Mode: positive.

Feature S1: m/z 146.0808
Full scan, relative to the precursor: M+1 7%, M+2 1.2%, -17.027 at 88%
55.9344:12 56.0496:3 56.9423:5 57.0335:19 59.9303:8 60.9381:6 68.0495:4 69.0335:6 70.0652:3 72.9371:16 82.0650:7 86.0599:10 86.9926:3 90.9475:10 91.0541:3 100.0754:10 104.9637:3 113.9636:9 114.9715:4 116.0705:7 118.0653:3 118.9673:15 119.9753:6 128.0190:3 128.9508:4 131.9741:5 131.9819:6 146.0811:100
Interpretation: Likely formula C6H11NO3 ([M+H]+, ion C6H12NO3+). RT = 0.0 min Collision energy 60.

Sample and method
Acquired on: Thermo Q Exactive Orbitrap
Study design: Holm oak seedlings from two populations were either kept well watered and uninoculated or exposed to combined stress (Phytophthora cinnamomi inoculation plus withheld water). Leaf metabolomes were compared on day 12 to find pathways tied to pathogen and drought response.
Run type: standard
Method: positive mode
Material: cytokinins mix
Run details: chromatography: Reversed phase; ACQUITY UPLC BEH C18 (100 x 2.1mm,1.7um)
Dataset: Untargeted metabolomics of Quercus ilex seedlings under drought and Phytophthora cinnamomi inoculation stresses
